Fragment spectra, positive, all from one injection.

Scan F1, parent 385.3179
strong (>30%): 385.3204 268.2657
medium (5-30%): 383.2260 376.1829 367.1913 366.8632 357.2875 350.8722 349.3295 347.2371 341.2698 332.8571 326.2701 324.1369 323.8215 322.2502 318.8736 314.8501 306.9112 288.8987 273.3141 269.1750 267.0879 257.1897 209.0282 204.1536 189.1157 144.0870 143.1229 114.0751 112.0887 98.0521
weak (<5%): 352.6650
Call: Best ion formula, uncertain: C20H41N4O3+. This scan alone may not settle the call. Much of the strong signal is not assigned to this ion. Elutes at 5.0 min.

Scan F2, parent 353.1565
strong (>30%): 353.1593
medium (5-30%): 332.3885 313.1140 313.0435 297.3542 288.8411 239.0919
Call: Best ion formula, uncertain: C16H26NaO7+. Another ion of the same compound would help confirm this. Elutes at 4.6 min.

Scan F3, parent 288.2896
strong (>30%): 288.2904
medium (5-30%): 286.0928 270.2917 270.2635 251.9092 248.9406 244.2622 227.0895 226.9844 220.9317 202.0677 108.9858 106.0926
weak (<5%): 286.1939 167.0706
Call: Best ion formula, uncertain: C17H38NO2+. This scan alone may not settle the call. Elutes at 5.0 min.

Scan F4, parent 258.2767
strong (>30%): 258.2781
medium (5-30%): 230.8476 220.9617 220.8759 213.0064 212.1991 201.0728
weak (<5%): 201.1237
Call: Best ion formula, uncertain: C16H36NO+. This scan alone may not settle the call. Elutes at 5.6 min.

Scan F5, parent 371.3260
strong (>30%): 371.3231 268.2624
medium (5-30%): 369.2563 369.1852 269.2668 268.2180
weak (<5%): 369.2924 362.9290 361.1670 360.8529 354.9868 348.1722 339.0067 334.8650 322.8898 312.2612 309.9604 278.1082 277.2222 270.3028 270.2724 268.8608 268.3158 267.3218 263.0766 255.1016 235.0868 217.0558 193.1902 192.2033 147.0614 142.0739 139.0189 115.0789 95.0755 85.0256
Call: Composition C21H43N2O3+; not identified further. This scan alone may not settle the call. Elutes at 5.3 min.
Assigned peaks: 371.3231 = C21H43N2O3+ precursor; 268.2624 = C17H34NO+

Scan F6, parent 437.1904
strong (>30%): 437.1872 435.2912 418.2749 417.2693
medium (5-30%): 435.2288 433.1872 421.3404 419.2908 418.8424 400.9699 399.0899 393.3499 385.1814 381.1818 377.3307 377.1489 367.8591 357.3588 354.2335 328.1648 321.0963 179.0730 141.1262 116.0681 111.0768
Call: Best ion formula, uncertain: C24H30NaO6+. Another ion of the same compound would help confirm this. Much of the strong signal is not assigned to this ion. Elutes at 5.3 min.

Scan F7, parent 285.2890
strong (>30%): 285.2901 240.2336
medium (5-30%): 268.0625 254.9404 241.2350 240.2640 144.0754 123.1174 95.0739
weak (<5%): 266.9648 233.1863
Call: Best ion formula, uncertain: C17H37N2O+. Elutes at 4.7 min.
Assigned peaks: 285.2901 = C17H37N2O+ precursor; 240.2336 = C15H30NO+ (C2H7N lost); 123.1174 = C9H15+
Possible structures for C17H36N2O [M+H]+ (probability): N-[2-(dimethylamino)ethyl]tridecanamide, CCCCCCCCCCCCC(=O)NCCN(C)C: 33%; N-[3-(Dimethylamino)propyl]dodecanamide, CCCCCCCCCCCC(=O)NCCCN(C)C: 7%; not listed: 60%

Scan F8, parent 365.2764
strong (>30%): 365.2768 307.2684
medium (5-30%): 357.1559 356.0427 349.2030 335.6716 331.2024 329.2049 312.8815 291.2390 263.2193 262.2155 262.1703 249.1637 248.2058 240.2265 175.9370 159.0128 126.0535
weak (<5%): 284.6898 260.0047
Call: Best ion formula, uncertain: C19H38N2NaO3+. Much of the strong signal is not assigned to this ion. Elutes at 4.7 min.

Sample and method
Source: Homo sapiens
Instrument: maXis
Time: Week 7
Method: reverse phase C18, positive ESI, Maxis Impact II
Clinical group: healthy
Material: skin swab, lower back
Dataset: Lululemon clothes study
MassIVE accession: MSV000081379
